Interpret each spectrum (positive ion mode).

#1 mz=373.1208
1. 73.0672 4
2. 89.0611 4
3. 98.0957 4 C6H12N+
4. 109.1012 4 C8H13+
5. 130.0290 5
6. 150.0905 4
7. 158.0971 5 C11H12N+
8. 210.1264 8 C15H16N+
9. 238.1193 15 C13H18O4+•
10. 239.1296 19 C16H17NO+•
11. 339.0948 4
12. 355.1090 100 C19H19N2O3S+
13. 356.1065 7
14. 373.1200 41 C19H21N2O4S+ precursor
Best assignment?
[M+H]+ of C19H20N2O4S; best candidate, uncertain: Hydroxypioglitazone, CC(O)c1ccc(CCOc2ccc(CC3SC(=O)NC3=O)cc2)nc1. Likely class: Phenol ethers. (p = 0.56).
Candidates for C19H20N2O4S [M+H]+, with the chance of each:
  Hydroxypioglitazone, CC(O)c1ccc(CCOc2ccc(CC3SC(=O)NC3=O)cc2)nc1: 0.56
  other: 0.44

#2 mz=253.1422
1. 67.0558 10
2. 81.0699 13 C6H9+
3. 85.0285 100 C4H5O2+
4. 95.0868 5
5. 98.9852 7
6. 107.0864 8 C8H11+
7. 123.1169 19 C9H15+
8. 151.1127 9 C10H15O+
9. 153.0645 5
10. 175.0762 5 C11H11O2+
11. 180.0774 10 C10H12O3+•
12. 193.0380 5
13. 210.0908 6
14. 236.0682 9
Annotation?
Best ion formula, uncertain: C14H21O4+. (p = 0.64).
Candidates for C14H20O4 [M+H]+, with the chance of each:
  CC1C2CC(C(=O)OC3CCOC3=O)C(C2)C1C: 0.10
  CC1C2CC(C(=O)OC3COC(=O)C3)C(C2)C1C: 0.07
  CC(C)=CC1(C(=O)OC2CCOC2=O)CC1(C)C: 0.03
  other: 0.80

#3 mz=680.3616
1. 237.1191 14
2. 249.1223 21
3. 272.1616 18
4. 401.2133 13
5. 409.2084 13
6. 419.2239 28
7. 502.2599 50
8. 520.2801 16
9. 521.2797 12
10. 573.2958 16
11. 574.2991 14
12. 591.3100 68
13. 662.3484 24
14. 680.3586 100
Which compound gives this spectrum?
Neutral losses: H2O to 662.3484.

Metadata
Species: Homo sapiens
Acquired on: 6545 Q-TOF LC/MS
Study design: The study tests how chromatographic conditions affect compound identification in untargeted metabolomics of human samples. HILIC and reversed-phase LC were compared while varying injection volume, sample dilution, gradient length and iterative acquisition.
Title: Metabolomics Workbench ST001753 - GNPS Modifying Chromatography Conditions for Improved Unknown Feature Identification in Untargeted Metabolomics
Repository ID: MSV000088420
